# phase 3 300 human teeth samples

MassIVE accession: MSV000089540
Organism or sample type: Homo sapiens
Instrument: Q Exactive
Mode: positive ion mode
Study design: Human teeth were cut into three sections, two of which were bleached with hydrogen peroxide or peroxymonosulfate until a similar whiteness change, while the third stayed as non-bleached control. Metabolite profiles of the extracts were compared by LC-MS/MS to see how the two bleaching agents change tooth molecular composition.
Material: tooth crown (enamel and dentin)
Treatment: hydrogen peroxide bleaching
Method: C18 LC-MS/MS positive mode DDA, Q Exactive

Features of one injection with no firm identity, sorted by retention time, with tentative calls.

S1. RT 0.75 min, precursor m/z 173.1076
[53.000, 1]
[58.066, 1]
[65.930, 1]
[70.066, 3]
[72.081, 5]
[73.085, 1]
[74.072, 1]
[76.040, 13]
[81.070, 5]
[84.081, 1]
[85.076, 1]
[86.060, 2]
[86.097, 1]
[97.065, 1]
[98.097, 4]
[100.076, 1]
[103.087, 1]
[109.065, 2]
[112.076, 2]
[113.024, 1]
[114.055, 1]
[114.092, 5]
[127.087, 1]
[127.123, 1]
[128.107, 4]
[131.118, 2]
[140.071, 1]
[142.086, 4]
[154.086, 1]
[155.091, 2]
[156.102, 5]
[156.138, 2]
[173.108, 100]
Best ion formula, uncertain: C11H13N2+. Possibly formed in the source.

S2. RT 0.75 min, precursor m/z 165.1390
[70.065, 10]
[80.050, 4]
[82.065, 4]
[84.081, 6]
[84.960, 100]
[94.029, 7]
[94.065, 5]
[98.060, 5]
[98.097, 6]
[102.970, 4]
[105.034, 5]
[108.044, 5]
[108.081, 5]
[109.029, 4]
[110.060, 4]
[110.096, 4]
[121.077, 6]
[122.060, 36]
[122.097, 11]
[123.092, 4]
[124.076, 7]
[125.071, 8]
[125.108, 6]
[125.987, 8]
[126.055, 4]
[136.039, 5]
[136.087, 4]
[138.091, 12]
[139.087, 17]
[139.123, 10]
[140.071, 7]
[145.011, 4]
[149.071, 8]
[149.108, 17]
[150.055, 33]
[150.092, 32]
Low-mass fragments fit 149.108 C9H13N2+, 139.123 C8H15N2+, 125.108 C7H13N2+, 122.097 C8H12N+, 121.077 C7H9N2+, 108.081 C7H10N+, 98.097 C6H12N+, 94.065 C6H8N+, 84.081 C5H10N+, 70.065 C4H8N+.

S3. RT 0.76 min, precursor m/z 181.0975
[70.065, 43] [C4H8N+]
[72.081, 10] [C4H10N+]
[84.045, 12] [C4H6NO+]
[84.081, 11] [C5H10N+]
[85.065, 9] [C5H9O+]
[86.097, 9]
[94.029, 21] [C5H4NO+]
[95.086, 9] [C7H11+]
[96.081, 12] [C6H10N+]
[97.969, 8]
[98.060, 10] [C5H8NO+]
[100.076, 9] [C5H10NO+]
[110.060, 19] [C6H8NO+]
[112.076, 9] [C6H10NO+]
[113.964, 100]
[123.081, 10] [C8H11O+]
[124.076, 24] [C7H10NO+]
[125.108, 9] [C7H13N2+]
[127.087, 11] [C6H11N2O+]
[131.975, 8]
[137.071, 45] [C7H9N2O+]
[137.108, 14] [C8H13N2+]
[138.055, 16] [C7H8NO2+]
[138.092, 37] [C8H12NO+]
[141.103, 21]
[141.959, 27]
[152.071, 19] [C8H10NO2+]
[152.107, 10]
[155.082, 13] [C7H11N2O2+]
[155.118, 13]
[159.969, 10]
[165.066, 54] [C8H9N2O2+]
[165.102, 33]
[165.138, 6]
[166.086, 41]
[166.123, 28]
Best ion formula, uncertain: C9H13N2O2+. This ion alone may not settle the call. Estimated probability 0.89.

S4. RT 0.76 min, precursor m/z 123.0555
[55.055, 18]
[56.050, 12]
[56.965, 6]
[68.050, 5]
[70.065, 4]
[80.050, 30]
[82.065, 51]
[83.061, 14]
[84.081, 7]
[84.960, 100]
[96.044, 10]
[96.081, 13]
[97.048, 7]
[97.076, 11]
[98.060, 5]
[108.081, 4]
Best ion formula, uncertain: C6H7N2O+. Some main peaks are unassigned, so the spectrum may be mixed.

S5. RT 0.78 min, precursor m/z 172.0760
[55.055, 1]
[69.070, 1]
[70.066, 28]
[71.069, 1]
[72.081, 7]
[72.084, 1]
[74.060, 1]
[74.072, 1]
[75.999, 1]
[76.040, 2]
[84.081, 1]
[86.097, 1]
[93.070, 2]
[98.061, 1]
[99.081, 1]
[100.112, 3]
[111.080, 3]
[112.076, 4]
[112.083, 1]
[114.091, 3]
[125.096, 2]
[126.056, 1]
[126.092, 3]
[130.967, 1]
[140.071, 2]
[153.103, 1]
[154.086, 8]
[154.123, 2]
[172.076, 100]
Best ion formula, uncertain: C11H10NO+. This ion alone may not settle the call.

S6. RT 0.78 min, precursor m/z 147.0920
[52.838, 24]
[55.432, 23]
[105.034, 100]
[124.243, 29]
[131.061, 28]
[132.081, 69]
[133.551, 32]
Best ion formula, uncertain: C9H11N2+. A better scan would help confirm this. Some main peaks are unassigned, so the spectrum may be mixed.

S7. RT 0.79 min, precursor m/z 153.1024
[57.070, 1] [C4H9+]
[67.054, 1] [C5H7+]
[68.050, 1]
[70.065, 4] [C4H8N+]
[80.050, 1]
[81.070, 1] [C6H9+]
[82.065, 1] [C5H8N+]
[84.045, 1] [C4H6NO+]
[84.081, 15] [C5H10N+]
[85.084, 1]
[86.097, 8] [C5H12N+]
[95.049, 1] [C6H7O+]
[96.044, 5] [C5H6NO+]
[97.065, 1]
[97.076, 1]
[108.045, 1] [C6H6NO+]
[108.081, 2] [C7H10N+]
[109.065, 1] [C7H9O+]
[110.060, 3] [C6H8NO+]
[111.055, 1] [C5H7N2O+]
[112.076, 3] [C6H10NO+]
[113.071, 4] [C5H9N2O+]
[122.097, 3]
[126.054, 1]
[126.092, 5] [C7H12NO+]
[127.087, 1] [C6H11N2O+]
[135.092, 1] [C8H11N2+]
[136.076, 6] [C8H10NO+]
[137.061, 2]
[137.070, 1]
[137.080, 1]
[137.107, 1]
[138.055, 13]
[138.079, 2] [C7H10N2O+•]
[138.090, 1]
[153.102, 100] [precursor]
Ion C8H13N2O+, likely [M+H]+ of C8H12N2O; structure open. Estimated probability 0.84.

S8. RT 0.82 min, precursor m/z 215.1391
[70.065, 100] [C4H8N+]
[86.097, 12] [C5H12N+]
[169.134, 4] [C9H17N2O+]
[215.140, 15] [precursor]
Likely H-Pro-Val-OH, CC(C)C(NC(=O)C1CCCN1)C(=O)O or a close isomer (C10H18N2O3, [M+H]+). Estimated probability 0.77.
Chance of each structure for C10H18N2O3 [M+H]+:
  0.77 H-Pro-Val-OH, CC(C)C(NC(=O)C1CCCN1)C(=O)O
  0.23 other

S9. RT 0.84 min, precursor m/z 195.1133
[70.066, 100] [C4H8N+]
[71.069, 23]
[72.081, 8] [C4H10N+]
[82.065, 11] [C5H8N+]
[84.081, 20] [C5H10N+]
[86.060, 12] [C4H8NO+]
[86.097, 17] [C5H12N+]
[97.076, 8] [C5H9N2+]
[98.060, 16] [C5H8NO+]
[99.092, 76] [C5H11N2+]
[100.076, 20] [C5H10NO+]
[100.112, 15]
[110.060, 13] [C6H8NO+]
[111.092, 14] [C6H11N2+]
[124.076, 11] [C7H10NO+]
[125.071, 11] [C6H9N2O+]
[134.097, 18] [C9H12N+]
[137.071, 12] [C7H9N2O+]
[137.108, 9] [C8H13N2+]
[138.055, 20] [C7H8NO2+]
[138.092, 15] [C8H12NO+]
[151.087, 20] [C8H11N2O+]
[151.124, 11] [C9H15N2+]
[152.071, 11] [C8H10NO2+]
[152.107, 12] [C9H14NO+]
[153.102, 20] [C8H13N2O+]
[165.103, 8] [C9H13N2O+]
[166.086, 15] [C9H12NO2+]
[167.118, 12] [C9H15N2O+]
[169.098, 11] [C8H13N2O2+]
[169.134, 11]
[178.086, 9] [C10H12NO2+]
[179.081, 18] [C9H11N2O2+]
[179.118, 50]
[180.066, 9]
[180.114, 33]
Best ion formula, uncertain: C10H15N2O2+. Estimated probability 0.75.
Chance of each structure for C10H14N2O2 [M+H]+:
  0.27 O=C1C2CCCN2C(=O)C2CCCN12
  0.73 other

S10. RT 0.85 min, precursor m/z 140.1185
[57.070, 4] [C4H9+]
[67.054, 3] [C5H7+]
[70.065, 22] [C4H8N+]
[80.050, 2]
[82.065, 3] [C5H8N+]
[84.056, 52] [C3H6N3+]
[84.081, 4] [C5H10N+]
[94.065, 7] [C6H8N+]
[96.081, 10] [C6H10N+]
[97.076, 7] [C5H9N2+]
[97.084, 2]
[98.060, 11]
[112.076, 17]
[122.060, 15]
[140.118, 100] [precursor]
Ion C7H14N3+, likely [M+H]+ of C7H13N3; structure open. Estimated probability 0.89.

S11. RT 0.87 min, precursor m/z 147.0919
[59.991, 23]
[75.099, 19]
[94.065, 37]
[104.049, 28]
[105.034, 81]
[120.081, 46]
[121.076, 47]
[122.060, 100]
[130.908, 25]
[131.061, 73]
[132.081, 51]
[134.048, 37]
Best ion formula, uncertain: C9H11N2+. Some main peaks are unassigned, so the spectrum may be mixed.

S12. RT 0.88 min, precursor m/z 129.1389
[55.055, 4] [C4H7+]
[66.030, 1]
[69.070, 2] [C5H9+]
[70.066, 23] [C4H8N+]
[71.049, 3]
[72.081, 8] [C4H10N+]
[78.997, 1]
[81.070, 11]
[84.081, 2] [C5H10N+]
[85.065, 10]
[86.097, 2] [C5H12N+]
[88.076, 2]
[88.952, 1]
[89.879, 1]
[98.060, 11]
[112.076, 2]
[112.112, 20] [C7H14N+]
[125.155, 1]
[129.139, 100] [precursor]
Ion C7H17N2+, likely [M+H]+ of C7H16N2; structure open. Estimated probability 0.87.

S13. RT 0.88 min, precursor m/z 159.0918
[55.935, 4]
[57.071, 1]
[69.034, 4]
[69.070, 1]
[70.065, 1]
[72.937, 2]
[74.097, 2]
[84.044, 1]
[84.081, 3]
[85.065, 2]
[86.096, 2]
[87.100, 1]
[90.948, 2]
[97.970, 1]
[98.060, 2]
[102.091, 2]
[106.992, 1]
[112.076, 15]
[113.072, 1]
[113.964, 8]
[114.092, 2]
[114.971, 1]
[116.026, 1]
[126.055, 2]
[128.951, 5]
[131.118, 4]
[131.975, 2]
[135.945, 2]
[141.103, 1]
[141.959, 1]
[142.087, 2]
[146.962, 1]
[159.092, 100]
Best ion formula, uncertain: C10H11N2+. A better scan would help confirm this.

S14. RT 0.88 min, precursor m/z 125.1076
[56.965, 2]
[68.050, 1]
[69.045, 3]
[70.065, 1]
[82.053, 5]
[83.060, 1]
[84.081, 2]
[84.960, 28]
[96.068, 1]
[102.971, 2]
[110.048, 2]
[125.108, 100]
Best ion formula, uncertain: C7H13N2+. A better scan would help confirm this.

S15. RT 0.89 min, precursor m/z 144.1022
[58.066, 4]
[67.055, 5] [C5H7+]
[69.070, 7] [C5H9+]
[70.065, 16] [C4H8N+]
[71.050, 5] [C4H7O+]
[71.086, 4] [C5H11+]
[72.081, 17] [C4H10N+]
[75.056, 7]
[81.058, 48]
[84.044, 5] [C4H6NO+]
[84.081, 5] [C5H10N+]
[84.960, 100]
[85.065, 23] [C5H9O+]
[86.097, 18] [C5H12N+]
[88.076, 6] [C4H10NO+]
[88.112, 39] [C5H14N+]
[98.024, 7]
[98.097, 24] [C6H12N+]
[99.008, 6]
[99.044, 5] [C5H7O2+]
[99.081, 12] [C6H11O+]
[100.076, 3]
[100.112, 6] [C6H14N+]
[102.092, 8] [C5H12NO+]
[102.970, 6]
[113.023, 6]
[113.060, 78] [C6H9O2+]
[125.071, 4]
[126.055, 33]
[126.092, 24] [C7H12NO+]
[127.038, 5]
[127.047, 3]
[144.102, 75] [precursor]
Ion formula C7H14NO2+; adduct and structure open. Estimated probability 0.97.
